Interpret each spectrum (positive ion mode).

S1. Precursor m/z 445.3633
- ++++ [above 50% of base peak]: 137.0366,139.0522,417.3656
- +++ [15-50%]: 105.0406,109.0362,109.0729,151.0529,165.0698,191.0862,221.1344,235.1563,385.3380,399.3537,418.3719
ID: Unknown. Elutes at 382 s.

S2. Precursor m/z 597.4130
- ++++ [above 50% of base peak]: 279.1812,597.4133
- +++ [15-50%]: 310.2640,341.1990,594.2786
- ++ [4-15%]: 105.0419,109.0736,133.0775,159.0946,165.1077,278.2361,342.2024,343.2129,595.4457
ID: No confident match or formula. Elutes at 386 s.

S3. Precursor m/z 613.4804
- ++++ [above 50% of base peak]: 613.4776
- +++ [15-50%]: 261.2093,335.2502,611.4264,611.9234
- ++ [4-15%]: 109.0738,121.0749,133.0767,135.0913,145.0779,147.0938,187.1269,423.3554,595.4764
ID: Low-mass fragments fit 135.0913 C8H11N2+. Elutes at 381 s.

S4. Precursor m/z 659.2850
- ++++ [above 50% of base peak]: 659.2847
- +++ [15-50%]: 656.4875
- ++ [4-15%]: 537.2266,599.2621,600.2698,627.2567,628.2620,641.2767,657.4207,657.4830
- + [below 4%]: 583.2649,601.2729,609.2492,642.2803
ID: Tentative composition C36H44NaO10+. A better scan would help confirm this. Elutes at 336 s.
Peaks:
  m/z 583.2649 C34H40NaO7+ loss of C2H4O3
  m/z 599.2621 C34H40NaO8+ loss of C2H4O2
  m/z 627.2567 C35H40NaO9+ loss of CH4O
  m/z 659.2847 C36H44NaO10+ precursor

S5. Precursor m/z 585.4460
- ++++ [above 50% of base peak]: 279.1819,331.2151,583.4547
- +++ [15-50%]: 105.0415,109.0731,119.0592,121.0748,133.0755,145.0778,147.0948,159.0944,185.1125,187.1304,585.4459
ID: Low-mass fragments fit 133.0755 C8H9N2+. Elutes at 375 s.

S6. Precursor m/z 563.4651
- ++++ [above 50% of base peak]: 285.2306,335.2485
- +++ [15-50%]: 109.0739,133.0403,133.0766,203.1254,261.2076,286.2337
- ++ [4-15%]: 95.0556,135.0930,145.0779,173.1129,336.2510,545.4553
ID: Low-mass fragments fit 133.0766 C8H9N2+. Elutes at 391 s.

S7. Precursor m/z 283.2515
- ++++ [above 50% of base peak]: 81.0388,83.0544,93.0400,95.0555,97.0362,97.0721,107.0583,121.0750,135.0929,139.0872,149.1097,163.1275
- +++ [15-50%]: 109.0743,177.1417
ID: Low-mass fragments fit 139.0872 C7H11N2O+. Elutes at 308 s.

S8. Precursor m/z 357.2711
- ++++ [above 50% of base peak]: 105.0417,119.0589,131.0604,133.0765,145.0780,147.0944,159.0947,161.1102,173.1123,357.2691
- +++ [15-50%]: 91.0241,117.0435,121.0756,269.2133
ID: Low-mass fragments fit 133.0765 C8H9N2+, 131.0604 C8H7N2+, 121.0756 C7H9N2+. Elutes at 341 s.

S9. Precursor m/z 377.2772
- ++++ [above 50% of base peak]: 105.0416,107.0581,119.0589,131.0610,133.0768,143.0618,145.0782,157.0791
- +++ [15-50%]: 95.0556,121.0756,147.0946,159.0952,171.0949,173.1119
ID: Low-mass fragments fit 121.0756 C7H9N2+. Elutes at 369 s.

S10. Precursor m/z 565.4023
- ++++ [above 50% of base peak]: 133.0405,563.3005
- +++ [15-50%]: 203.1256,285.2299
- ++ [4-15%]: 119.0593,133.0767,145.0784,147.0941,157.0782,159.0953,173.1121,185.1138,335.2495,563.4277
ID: No annotation. Elutes at 389 s.

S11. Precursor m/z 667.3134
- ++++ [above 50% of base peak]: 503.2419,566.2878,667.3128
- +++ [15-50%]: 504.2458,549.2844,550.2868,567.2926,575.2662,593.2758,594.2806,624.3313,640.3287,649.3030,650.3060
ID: Ion C38H43N4O7+, likely [M+H]+ of C38H42N4O7; structure open. Elutes at 342 s.

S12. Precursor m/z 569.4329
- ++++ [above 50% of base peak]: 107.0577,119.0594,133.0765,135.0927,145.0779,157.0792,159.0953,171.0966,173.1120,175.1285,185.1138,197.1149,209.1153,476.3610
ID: Low-mass fragments fit 133.0765 C8H9N2+. Elutes at 355 s.

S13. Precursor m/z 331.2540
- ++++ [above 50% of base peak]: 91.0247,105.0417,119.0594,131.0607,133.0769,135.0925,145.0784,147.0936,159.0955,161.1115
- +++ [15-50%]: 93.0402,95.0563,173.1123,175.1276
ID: Low-mass fragments fit 131.0607 C8H7N2+. Elutes at 327 s.

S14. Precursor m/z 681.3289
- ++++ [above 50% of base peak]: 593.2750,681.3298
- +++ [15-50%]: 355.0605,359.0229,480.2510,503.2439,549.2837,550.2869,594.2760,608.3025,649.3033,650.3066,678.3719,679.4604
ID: Losses from the precursor: CH4O to 649.3033, C5H8O4 to 549.2837. Elutes at 377 s.

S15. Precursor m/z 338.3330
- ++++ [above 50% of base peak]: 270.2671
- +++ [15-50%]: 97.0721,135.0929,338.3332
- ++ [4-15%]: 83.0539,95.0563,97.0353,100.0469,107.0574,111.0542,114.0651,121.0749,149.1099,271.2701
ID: No annotation. Elutes at 361 s.

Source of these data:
Sample origin: Lyngbya sp.
Mass spectrometer: impact HD
Setting: Palmyra Atoll
Material: cyanobacterial biomass
Extract: dichloromethane-methanol (2:1)
Latitude and longitude as deposited: 5.89 N, 162.10 W
Project: Moorena bouillonii extracts
Tags: Cyanobacterium, Moorena bouillonii
Accession: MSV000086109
